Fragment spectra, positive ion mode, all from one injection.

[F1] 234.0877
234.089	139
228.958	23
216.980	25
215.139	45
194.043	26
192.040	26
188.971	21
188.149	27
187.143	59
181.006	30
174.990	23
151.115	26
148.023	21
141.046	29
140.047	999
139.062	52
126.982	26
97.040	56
Tentative composition C11H12N3O3+. Estimated probability 0.61. tR 0.6 min.
Annotated peaks: 97.040 C4H5N2O+; 234.089 precursor

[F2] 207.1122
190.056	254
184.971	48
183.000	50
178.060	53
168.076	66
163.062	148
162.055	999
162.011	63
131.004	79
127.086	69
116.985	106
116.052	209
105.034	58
Tentative composition C11H15N2O2+. Estimated probability 0.61. tR 1.8 min.
Annotated peaks: 105.034 C7H5O+; 127.086 C6H11N2O+; 162.055 C9H8NO2+

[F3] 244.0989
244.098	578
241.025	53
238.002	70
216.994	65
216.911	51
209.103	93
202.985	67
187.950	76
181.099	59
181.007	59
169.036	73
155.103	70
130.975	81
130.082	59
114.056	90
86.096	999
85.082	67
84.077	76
By mass alone: 86.096 C5H12N+. Often a marker: 86.096 (leucine or isoleucine immonium); isomers are possible. tR 2.0 min.

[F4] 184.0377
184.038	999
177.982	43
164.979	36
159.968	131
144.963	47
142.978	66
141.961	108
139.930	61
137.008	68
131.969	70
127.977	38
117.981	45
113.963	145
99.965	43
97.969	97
Tentative composition C9H7NNaO2+. This ion alone may not settle the call. tR 2.2 min.

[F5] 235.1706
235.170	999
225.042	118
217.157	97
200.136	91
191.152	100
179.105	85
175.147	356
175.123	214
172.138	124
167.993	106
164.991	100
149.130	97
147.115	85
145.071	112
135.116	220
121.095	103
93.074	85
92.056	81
Tentative composition C15H23O2+. tR 2.4 min.

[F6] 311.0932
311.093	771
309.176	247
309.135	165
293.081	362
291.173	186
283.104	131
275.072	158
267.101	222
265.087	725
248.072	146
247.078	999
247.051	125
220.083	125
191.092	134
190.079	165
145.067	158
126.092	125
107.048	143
Tentative composition C18H15O5+. Some main peaks are unassigned, so the spectrum may be mixed. tR 2.9 min.

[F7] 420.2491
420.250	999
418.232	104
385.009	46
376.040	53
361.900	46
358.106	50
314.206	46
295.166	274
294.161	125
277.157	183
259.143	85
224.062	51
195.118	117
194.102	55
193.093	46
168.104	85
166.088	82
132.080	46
By mass alone: 166.088 C9H12NO2+. Candidate ion formulas, none certain: C18H40NNaO6P+ (score 0.29, explains 76%); C22H34N3O5+ (score 0.08, explains 71%). tR 3.0 min.

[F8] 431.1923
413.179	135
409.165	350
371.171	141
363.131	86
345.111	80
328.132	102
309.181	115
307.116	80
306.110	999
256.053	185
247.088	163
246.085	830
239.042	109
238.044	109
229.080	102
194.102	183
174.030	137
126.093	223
Precursor loses C2H4O2 to 371.171. tR 3.4 min.

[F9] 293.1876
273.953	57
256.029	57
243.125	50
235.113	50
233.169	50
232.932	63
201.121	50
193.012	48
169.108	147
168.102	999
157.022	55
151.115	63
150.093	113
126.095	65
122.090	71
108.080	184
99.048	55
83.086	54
Likely formula C16H24N2O3 ([M+H]+, ion C16H25N2O3+). This scan alone may not settle the call. Estimated probability 0.74. tR 3.6 min.
Annotated peaks: 83.086 C6H11+; 108.080 C7H10N+; 168.102 C9H14NO2+

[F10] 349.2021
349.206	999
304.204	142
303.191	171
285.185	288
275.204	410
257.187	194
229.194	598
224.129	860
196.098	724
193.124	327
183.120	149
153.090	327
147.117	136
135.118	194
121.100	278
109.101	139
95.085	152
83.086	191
Precursor loses CH2O2 + H2O to 285.185. By mass alone: 147.117 C11H15+, 135.118 C10H15+, 109.101 C8H13+, 83.086 C6H11+. tR 3.8 min.

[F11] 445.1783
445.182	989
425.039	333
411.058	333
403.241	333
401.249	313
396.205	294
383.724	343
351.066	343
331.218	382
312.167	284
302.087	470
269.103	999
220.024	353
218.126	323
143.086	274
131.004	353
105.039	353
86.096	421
By mass alone: 143.086 C11H11+, 86.096 C5H12N+. Often a marker: 86.096 (leucine or isoleucine immonium); isomers are possible. tR 3.9 min.

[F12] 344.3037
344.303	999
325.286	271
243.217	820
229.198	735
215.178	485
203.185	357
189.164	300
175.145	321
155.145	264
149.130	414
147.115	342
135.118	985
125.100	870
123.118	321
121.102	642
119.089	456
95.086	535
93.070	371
By mass alone: 123.118 C9H15+, 121.102 C9H13+, 95.086 C7H11+, 93.070 C7H9+. tR 5.5 min.

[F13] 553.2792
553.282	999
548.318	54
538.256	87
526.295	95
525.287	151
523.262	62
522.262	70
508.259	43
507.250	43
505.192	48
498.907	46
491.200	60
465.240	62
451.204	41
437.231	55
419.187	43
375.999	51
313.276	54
Precursor loses CO to 525.287, CH3NO to 508.259. tR 5.7 min.

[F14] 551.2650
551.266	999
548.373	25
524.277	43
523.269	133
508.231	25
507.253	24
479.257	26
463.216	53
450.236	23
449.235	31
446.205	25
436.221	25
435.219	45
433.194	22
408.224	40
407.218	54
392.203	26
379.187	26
Precursor loses CO to 523.269. tR 6.6 min.

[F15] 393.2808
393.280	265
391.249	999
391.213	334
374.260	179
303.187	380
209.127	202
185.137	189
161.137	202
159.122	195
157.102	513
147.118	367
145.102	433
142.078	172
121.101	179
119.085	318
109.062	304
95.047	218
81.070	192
By mass alone: 157.102 C12H13+, 147.118 C11H15+, 145.102 C11H13+, 119.085 C9H11+, 81.070 C6H9+. tR 6.8 min.

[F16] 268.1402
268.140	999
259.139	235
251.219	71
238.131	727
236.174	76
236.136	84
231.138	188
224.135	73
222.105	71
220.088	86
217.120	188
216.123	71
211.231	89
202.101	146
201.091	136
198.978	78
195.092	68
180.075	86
Precursor loses CH2O to 238.131. tR 7.4 min.

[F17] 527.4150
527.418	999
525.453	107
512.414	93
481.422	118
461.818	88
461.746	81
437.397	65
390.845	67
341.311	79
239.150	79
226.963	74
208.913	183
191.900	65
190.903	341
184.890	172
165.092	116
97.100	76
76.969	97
By mass alone: 165.092 C10H13O2+, 97.100 C7H13+. tR 8.7 min.

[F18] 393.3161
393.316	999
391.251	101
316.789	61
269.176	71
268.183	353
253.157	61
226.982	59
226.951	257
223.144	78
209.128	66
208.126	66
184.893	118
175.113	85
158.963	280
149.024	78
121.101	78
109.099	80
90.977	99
By mass alone: 121.101 C9H13+. tR 8.9 min.

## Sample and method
Organism: Homo sapiens
Instrument: impact
Sample: method: C18 reverse phase, ESI positive, Maxis Impact HD; extract: ethanol-water (9:1); clinical group: healthy; time: day 6; material: feces
Study: Malawi Legume Study
